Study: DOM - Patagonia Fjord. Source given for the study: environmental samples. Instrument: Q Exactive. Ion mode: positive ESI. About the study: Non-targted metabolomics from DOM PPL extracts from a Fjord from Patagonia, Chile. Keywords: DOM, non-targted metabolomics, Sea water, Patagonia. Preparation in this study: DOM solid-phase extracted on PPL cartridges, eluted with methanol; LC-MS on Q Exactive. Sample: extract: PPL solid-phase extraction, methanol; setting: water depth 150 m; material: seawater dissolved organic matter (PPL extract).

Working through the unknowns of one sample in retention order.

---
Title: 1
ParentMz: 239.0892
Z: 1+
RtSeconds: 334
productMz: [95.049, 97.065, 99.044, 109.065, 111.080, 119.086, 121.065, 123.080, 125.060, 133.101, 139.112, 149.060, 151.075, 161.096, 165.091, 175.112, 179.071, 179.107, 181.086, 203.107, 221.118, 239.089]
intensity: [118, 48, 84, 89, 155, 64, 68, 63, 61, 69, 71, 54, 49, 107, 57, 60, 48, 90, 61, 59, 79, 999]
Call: Ion C10H16NaO5+, likely [M+Na]+ of C10H16O5; structure open.
Peak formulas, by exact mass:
  239.089 C10H16NaO5+ (precursor)
  181.086 C10H13O3+ (H3NaO2 lost)
  179.071 C10H11O3+ (H5NaO2 lost)
  151.075 C9H11O2+ (CH5NaO3 lost)
  149.060 C9H9O2+ (CH7NaO3 lost)
  119.086 C9H11+
  111.080 C7H11O+
  109.065 C7H9O+
  99.044 C5H7O2+
  97.065 C6H9O+
  95.049 C6H7O+

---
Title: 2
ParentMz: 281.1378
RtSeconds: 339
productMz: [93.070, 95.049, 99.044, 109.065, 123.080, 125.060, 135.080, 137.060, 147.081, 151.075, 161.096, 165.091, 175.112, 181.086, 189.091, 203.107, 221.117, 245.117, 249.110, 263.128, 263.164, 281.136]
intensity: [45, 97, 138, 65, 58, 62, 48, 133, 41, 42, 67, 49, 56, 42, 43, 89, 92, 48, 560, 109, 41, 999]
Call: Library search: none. No confident formula. Losses from the precursor: H2O to 263.128, C2H4O2 to 221.117. Fragments with one fitting formula: 151.075 C9H11O2+, 137.060 C8H9O2+, 109.065 C7H9O+, 99.044 C5H7O2+, 95.049 C6H7O+, 93.070 C7H9+.

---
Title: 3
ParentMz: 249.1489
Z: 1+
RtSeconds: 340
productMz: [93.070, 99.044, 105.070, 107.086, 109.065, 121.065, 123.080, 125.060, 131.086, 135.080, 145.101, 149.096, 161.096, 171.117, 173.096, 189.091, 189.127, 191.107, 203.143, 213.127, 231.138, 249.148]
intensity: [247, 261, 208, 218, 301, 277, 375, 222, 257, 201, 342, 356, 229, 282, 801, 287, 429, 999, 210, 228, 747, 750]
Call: The ion is C15H21O3+. Class: Prenol lipids. This scan alone may not settle the call.
Peak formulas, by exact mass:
  249.148 C15H21O3+ (precursor)
  231.138 C15H19O2+ (H2O lost)
  213.127 C15H17O+ (2 H2O lost)
  203.143 C14H19O+ (CH2O2 lost)
  191.107 C12H15O2+ (C3H6O lost)
  189.127 C13H17O+ (C2H4O2 lost)
  189.091 C12H13O2+ (C3H8O lost)
  173.096 C12H13O+ (C3H8O2 lost)
  171.117 C13H15+ (C2H6O3 lost)
  161.096 C11H13O+ (C4H8O2 lost)
  131.086 C10H11+
  109.065 C7H9O+
  107.086 C8H11+
  105.070 C8H9+
  99.044 C5H7O2+
  93.070 C7H9+

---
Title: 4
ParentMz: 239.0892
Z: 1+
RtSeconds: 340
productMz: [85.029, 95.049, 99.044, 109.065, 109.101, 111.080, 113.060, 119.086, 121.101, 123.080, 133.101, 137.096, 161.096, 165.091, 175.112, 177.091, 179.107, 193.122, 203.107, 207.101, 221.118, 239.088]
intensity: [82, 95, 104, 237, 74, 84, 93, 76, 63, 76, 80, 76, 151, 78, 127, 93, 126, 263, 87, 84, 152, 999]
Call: Ion C10H16NaO5+, likely [M+Na]+ of C10H16O5; structure open. This scan alone may not settle the call.
Peak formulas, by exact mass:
  239.088 C10H16NaO5+ (precursor)
  137.096 C9H13O+
  119.086 C9H11+
  113.060 C6H9O2+
  111.080 C7H11O+
  109.101 C8H13+
  109.065 C7H9O+
  99.044 C5H7O2+
  95.049 C6H7O+
  85.029 C4H5O2+

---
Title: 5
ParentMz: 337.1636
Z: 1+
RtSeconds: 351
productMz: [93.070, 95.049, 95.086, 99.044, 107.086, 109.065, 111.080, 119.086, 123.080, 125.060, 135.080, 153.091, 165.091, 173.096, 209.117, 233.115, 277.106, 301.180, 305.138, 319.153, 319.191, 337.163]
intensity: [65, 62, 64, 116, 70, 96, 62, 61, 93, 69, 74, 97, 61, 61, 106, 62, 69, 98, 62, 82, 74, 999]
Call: Ion C16H26NaO6+, likely [M+Na]+ of C16H26O6; structure open. This scan alone may not settle the call.
Peak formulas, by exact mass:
  337.163 C16H26NaO6+ (precursor)
  277.106 C13H18NaO5+ (C3H8O lost)
  233.115 C12H18NaO3+
  209.117 C12H17O3+
  173.096 C12H13O+
  153.091 C9H13O2+
  119.086 C9H11+
  111.080 C7H11O+
  109.065 C7H9O+
  107.086 C8H11+
  99.044 C5H7O2+
  95.086 C7H11+
  95.049 C6H7O+
  93.070 C7H9+

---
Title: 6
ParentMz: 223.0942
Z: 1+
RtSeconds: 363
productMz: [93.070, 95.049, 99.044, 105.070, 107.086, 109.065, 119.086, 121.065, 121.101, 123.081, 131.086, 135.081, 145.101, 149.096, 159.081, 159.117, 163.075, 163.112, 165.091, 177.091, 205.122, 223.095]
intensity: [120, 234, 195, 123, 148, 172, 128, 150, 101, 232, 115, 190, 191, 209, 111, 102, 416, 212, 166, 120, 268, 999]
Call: Ion C10H16NaO4+, likely [M+Na]+ of C10H16O4; structure open. This scan alone may not settle the call.
Peak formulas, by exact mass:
  223.095 C10H16NaO4+ (precursor)
  163.075 C10H11O2+ (H5NaO2 lost)
  131.086 C10H11+ (H5NaO4 lost)
  119.086 C9H11+
  109.065 C7H9O+
  107.086 C8H11+
  105.070 C8H9+
  99.044 C5H7O2+
  95.049 C6H7O+
  93.070 C7H9+

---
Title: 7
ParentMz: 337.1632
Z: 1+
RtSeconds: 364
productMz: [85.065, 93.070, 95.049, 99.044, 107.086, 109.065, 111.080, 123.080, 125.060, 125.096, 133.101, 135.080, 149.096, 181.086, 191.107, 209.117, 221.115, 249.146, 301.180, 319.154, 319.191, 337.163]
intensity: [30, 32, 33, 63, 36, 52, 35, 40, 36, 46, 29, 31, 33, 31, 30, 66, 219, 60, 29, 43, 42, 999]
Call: Ion C16H26NaO6+, likely [M+Na]+ of C16H26O6; structure open. This scan alone may not settle the call.
Peak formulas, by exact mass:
  337.163 C16H26NaO6+ (precursor)
  249.146 C13H22NaO3+ (C3H4O3 lost)
  221.115 C11H18NaO3+
  209.117 C12H17O3+
  191.107 C12H15O2+
  181.086 C10H13O3+
  125.096 C8H13O+
  111.080 C7H11O+
  109.065 C7H9O+
  107.086 C8H11+
  99.044 C5H7O2+
  95.049 C6H7O+
  93.070 C7H9+
  85.065 C5H9O+

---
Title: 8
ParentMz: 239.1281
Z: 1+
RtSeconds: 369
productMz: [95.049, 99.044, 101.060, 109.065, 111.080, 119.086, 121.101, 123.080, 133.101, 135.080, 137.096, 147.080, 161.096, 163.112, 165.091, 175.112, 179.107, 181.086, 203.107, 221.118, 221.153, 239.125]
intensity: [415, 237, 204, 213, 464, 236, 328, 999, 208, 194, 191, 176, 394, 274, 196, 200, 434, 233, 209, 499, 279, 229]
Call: The ion is C13H19O4+. This scan alone may not settle the call.
Peak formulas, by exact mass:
  221.118 C13H17O3+ (H2O lost)
  203.107 C13H15O2+ (2 H2O lost)
  181.086 C10H13O3+ (C3H6O lost)
  179.107 C11H15O2+ (C2H4O2 lost)
  175.112 C12H15O+ (CH2O2 + H2O lost)
  163.112 C11H15O+ (C2H4O3 lost)
  161.096 C11H13O+ (C2H6O3 lost)
  147.080 C10H11O+ (C3H8O3 lost)
  137.096 C9H13O+
  119.086 C9H11+
  111.080 C7H11O+
  109.065 C7H9O+
  101.060 C5H9O2+
  99.044 C5H7O2+
  95.049 C6H7O+

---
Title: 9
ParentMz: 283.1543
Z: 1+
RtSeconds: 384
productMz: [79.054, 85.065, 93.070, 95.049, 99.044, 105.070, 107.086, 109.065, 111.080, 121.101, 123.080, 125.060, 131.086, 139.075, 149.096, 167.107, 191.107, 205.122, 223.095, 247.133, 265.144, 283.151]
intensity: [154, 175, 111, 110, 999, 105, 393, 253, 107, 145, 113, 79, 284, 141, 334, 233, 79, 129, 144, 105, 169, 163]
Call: The ion is C15H23O5+. This scan alone may not settle the call.
Peak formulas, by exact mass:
  283.151 C15H23O5+ (precursor)
  265.144 C15H21O4+ (H2O lost)
  247.133 C15H19O3+ (2 H2O lost)
  205.122 C13H17O2+ (C2H6O3 lost)
  191.107 C12H15O2+ (C3H8O3 lost)
  167.107 C10H15O2+
  139.075 C8H11O2+
  131.086 C10H11+
  111.080 C7H11O+
  109.065 C7H9O+
  107.086 C8H11+
  105.070 C8H9+
  99.044 C5H7O2+
  95.049 C6H7O+
  93.070 C7H9+
  85.065 C5H9O+
  79.054 C6H7+

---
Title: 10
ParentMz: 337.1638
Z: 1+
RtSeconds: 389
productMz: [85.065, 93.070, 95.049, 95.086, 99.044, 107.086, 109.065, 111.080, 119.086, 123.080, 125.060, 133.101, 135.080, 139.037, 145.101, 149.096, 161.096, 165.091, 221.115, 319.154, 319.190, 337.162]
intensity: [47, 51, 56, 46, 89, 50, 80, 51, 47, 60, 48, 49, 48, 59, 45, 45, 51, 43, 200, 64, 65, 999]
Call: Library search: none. No confident formula. Losses from the precursor: H2O to 319.154. Fragments with one fitting formula: 119.086 C9H11+, 111.080 C7H11O+, 109.065 C7H9O+, 107.086 C8H11+, 99.044 C5H7O2+, 95.086 C7H11+, 95.049 C6H7O+, 93.070 C7H9+, 85.065 C5H9O+.

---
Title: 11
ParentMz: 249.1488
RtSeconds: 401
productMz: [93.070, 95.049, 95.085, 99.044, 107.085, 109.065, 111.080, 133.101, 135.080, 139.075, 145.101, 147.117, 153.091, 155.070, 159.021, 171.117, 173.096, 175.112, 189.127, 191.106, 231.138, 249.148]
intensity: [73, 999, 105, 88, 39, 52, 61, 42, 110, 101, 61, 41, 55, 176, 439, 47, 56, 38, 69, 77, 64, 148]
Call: Ion C15H21O3+, likely [M+H]+ of C15H20O3; structure open.
Peak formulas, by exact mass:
  249.148 C15H21O3+ (precursor)
  231.138 C15H19O2+ (H2O lost)
  191.106 C12H15O2+ (C3H6O lost)
  189.127 C13H17O+ (C2H4O2 lost)
  173.096 C12H13O+ (C3H8O2 lost)
  171.117 C13H15+ (C2H6O3 lost)
  155.070 C8H11O3+ (C7H10 lost)
  153.091 C9H13O2+ (C6H8O lost)
  147.117 C11H15+
  139.075 C8H11O2+
  111.080 C7H11O+
  109.065 C7H9O+
  99.044 C5H7O2+
  95.085 C7H11+
  95.049 C6H7O+
  93.070 C7H9+

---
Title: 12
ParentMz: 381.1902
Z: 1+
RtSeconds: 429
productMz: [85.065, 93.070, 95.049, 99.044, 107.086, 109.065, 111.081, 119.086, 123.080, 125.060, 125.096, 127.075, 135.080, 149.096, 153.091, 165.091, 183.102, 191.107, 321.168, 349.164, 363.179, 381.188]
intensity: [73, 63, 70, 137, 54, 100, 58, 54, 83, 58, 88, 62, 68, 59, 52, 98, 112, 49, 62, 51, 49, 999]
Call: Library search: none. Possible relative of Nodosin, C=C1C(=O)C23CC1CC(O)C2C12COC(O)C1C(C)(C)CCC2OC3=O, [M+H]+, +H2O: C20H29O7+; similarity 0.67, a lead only. Ranked ion formulas (unconfirmed): C20H29O7+ (95% of fragment height). If C20H29O7+: fragment formulas: 363.179 C20H27O6+, 349.164 C19H25O6+, 191.107 C12H15O2+, 183.102 C10H15O3+, 153.091 C9H13O2+, 127.075 C7H11O2+, 125.096 C8H13O+, 119.086 C9H11+, 111.081 C7H11O+, 109.065 C7H9O+, 107.086 C8H11+, 99.044 C5H7O2+, 95.049 C6H7O+, 93.070 C7H9+, 85.065 C5H9O+. Losses from the precursor: H2O to 363.179, CH4O to 349.164, C2H4O2 to 321.168.

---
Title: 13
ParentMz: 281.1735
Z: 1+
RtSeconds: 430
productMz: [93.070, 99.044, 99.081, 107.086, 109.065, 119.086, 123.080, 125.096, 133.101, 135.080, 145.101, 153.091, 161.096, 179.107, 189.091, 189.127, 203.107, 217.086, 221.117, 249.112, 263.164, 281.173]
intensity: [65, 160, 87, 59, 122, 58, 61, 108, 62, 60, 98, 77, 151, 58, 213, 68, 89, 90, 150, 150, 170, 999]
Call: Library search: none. No confident formula. Fragments with one fitting formula: 153.091 C9H13O2+, 125.096 C8H13O+, 119.086 C9H11+, 109.065 C7H9O+, 107.086 C8H11+, 99.081 C6H11O+, 99.044 C5H7O2+, 93.070 C7H9+.

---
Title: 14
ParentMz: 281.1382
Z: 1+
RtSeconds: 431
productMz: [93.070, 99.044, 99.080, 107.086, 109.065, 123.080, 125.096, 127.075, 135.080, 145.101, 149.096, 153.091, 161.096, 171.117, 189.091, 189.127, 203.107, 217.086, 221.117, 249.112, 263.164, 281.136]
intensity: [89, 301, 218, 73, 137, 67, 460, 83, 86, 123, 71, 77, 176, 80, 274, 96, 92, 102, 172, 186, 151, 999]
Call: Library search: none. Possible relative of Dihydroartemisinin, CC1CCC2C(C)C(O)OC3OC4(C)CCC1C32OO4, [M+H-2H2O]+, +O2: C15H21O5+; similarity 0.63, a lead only. Ranked ion formulas (unconfirmed): C15H21O5+ (95% of fragment height). The first would be C15H20O5 as [M+H]+. If C15H21O5+: main product ions: 249.112 C14H17O4+, 221.117 C13H17O3+, 217.086 C13H13O3+, 203.107 C13H15O2+, 189.127 C13H17O+, 189.091 C12H13O2+, 171.117 C13H15+, 161.096 C11H13O+, 153.091 C9H13O2+, 127.075 C7H11O2+, 125.096 C8H13O+, 109.065 C7H9O+, 107.086 C8H11+, 99.080 C6H11O+, 99.044 C5H7O2+, 93.070 C7H9+. Losses from the precursor: CH4O to 249.112, C2H4O2 to 221.117.

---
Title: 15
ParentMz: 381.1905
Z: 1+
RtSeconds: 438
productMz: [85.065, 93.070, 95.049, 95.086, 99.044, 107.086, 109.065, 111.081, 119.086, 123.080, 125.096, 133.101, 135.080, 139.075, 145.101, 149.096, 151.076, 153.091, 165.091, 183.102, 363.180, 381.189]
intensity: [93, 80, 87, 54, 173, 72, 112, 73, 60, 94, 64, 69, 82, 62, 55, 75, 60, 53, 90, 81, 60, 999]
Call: Best ion formula, uncertain: C20H29O7+.
Peak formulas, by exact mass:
  381.189 C20H29O7+ (precursor)
  363.180 C20H27O6+ (H2O lost)
  183.102 C10H15O3+
  153.091 C9H13O2+
  151.076 C9H11O2+
  139.075 C8H11O2+
  125.096 C8H13O+
  119.086 C9H11+
  111.081 C7H11O+
  109.065 C7H9O+
  107.086 C8H11+
  99.044 C5H7O2+
  95.086 C7H11+
  95.049 C6H7O+
  93.070 C7H9+
  85.065 C5H9O+

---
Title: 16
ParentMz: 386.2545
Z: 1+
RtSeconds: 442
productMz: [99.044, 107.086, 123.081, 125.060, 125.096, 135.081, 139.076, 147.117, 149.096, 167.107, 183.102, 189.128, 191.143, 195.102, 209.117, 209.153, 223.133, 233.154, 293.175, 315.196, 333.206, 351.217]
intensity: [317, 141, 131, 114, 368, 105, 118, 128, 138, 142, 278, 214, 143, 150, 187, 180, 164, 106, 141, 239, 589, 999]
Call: Best ion formula, uncertain: C20H36NO6+.
Peak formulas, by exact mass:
  351.217 C20H31O5+ (H2O + NH3 lost)
  333.206 C20H29O4+ (2 H2O + NH3 lost)
  315.196 C20H27O3+ (H9NO3 lost)
  293.175 C17H25O4+ (C3H11NO2 lost)
  223.133 C13H19O3+
  209.153 C13H21O2+
  209.117 C12H17O3+
  195.102 C11H15O3+
  191.143 C13H19O+
  189.128 C13H17O+
  183.102 C10H15O3+
  167.107 C10H15O2+
  147.117 C11H15+
  139.076 C8H11O2+
  125.096 C8H13O+
  107.086 C8H11+
  99.044 C5H7O2+

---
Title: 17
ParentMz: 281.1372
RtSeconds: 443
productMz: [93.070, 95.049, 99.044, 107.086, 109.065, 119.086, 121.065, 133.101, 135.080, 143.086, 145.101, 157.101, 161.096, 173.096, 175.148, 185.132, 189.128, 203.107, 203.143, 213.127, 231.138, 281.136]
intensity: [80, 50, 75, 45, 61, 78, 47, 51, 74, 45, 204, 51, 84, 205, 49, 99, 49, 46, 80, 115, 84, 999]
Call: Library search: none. No confident formula. Fragments with one fitting formula: 157.101 C12H13+, 143.086 C11H11+, 119.086 C9H11+, 109.065 C7H9O+, 107.086 C8H11+, 99.044 C5H7O2+, 95.049 C6H7O+, 93.070 C7H9+.

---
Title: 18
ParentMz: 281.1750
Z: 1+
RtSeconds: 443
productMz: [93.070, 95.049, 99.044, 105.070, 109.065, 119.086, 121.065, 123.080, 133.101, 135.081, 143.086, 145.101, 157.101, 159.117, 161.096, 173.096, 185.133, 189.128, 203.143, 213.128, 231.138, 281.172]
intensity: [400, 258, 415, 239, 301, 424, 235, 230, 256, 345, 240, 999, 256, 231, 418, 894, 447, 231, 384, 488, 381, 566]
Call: The ion is C16H25O4+. This scan alone may not settle the call.
Peak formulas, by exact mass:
  281.172 C16H25O4+ (precursor)
  231.138 C15H19O2+ (CH6O2 lost)
  213.128 C15H17O+ (CH8O3 lost)
  203.143 C14H19O+ (C2H6O3 lost)
  189.128 C13H17O+ (C3H8O3 lost)
  185.133 C14H17+ (C2H8O4 lost)
  161.096 C11H13O+
  159.117 C12H15+
  143.086 C11H11+
  119.086 C9H11+
  109.065 C7H9O+
  105.070 C8H9+
  99.044 C5H7O2+
  95.049 C6H7O+
  93.070 C7H9+

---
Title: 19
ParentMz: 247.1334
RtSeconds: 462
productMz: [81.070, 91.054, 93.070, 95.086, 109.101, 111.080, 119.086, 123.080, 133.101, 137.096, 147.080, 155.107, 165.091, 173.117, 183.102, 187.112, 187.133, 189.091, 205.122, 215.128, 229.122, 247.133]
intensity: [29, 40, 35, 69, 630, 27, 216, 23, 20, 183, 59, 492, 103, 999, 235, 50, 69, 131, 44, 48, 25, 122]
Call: The ion is C15H19O3+.
Peak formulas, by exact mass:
  247.133 C15H19O3+ (precursor)
  205.122 C13H17O2+ (C2H2O lost)
  189.091 C12H13O2+ (C3H6O lost)
  187.112 C13H15O+ (C2H4O2 lost)
  183.102 C10H15O3+ (C5H4 lost)
  155.107 C9H15O2+ (C6H4O lost)
  147.080 C10H11O+
  137.096 C9H13O+
  119.086 C9H11+
  109.101 C8H13+
  95.086 C7H11+
  91.054 C7H7+

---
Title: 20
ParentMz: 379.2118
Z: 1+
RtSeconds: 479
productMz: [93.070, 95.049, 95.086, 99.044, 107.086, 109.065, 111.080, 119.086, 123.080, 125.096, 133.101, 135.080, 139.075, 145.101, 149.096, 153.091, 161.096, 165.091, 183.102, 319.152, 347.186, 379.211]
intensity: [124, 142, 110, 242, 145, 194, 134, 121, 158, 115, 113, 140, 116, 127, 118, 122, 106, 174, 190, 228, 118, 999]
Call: Ion C21H31O6+, likely [M+H]+ of C21H30O6; structure open.
Peak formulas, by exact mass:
  379.211 C21H31O6+ (precursor)
  347.186 C20H27O5+ (CH4O lost)
  183.102 C10H15O3+
  161.096 C11H13O+
  153.091 C9H13O2+
  139.075 C8H11O2+
  125.096 C8H13O+
  119.086 C9H11+
  111.080 C7H11O+
  109.065 C7H9O+
  107.086 C8H11+
  99.044 C5H7O2+
  95.086 C7H11+
  95.049 C6H7O+
  93.070 C7H9+

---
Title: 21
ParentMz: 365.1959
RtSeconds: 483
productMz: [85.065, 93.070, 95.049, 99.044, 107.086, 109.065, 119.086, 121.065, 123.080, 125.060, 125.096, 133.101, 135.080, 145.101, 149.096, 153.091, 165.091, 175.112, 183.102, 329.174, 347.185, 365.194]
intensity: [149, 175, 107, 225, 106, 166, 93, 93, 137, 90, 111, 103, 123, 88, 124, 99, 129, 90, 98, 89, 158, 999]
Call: The ion is C20H29O6+. This scan alone may not settle the call.
Peak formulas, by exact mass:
  365.194 C20H29O6+ (precursor)
  347.185 C20H27O5+ (H2O lost)
  329.174 C20H25O4+ (2 H2O lost)
  183.102 C10H15O3+
  175.112 C12H15O+
  153.091 C9H13O2+
  125.096 C8H13O+
  119.086 C9H11+
  109.065 C7H9O+
  107.086 C8H11+
  99.044 C5H7O2+
  95.049 C6H7O+
  93.070 C7H9+
  85.065 C5H9O+

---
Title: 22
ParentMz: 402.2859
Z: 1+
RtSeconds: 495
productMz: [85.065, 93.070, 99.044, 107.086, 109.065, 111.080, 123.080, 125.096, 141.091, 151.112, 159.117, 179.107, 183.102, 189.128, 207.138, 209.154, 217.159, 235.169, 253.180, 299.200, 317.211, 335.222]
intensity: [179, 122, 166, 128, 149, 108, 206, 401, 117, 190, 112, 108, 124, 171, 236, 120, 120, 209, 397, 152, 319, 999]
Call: Ion C21H40NO6+, likely [M+NH4]+ of C21H36O6; structure open.
Peak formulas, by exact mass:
  335.222 C20H31O4+ (CH9NO2 lost)
  317.211 C20H29O3+ (CH11NO3 lost)
  299.200 C20H27O2+
  253.180 C15H25O3+
  217.159 C15H21O+
  209.154 C13H21O2+
  207.138 C13H19O2+
  189.128 C13H17O+
  183.102 C10H15O3+
  179.107 C11H15O2+
  159.117 C12H15+
  151.112 C10H15O+
  141.091 C8H13O2+
  125.096 C8H13O+
  111.080 C7H11O+
  109.065 C7H9O+
  107.086 C8H11+
  99.044 C5H7O2+
  93.070 C7H9+
  85.065 C5H9O+
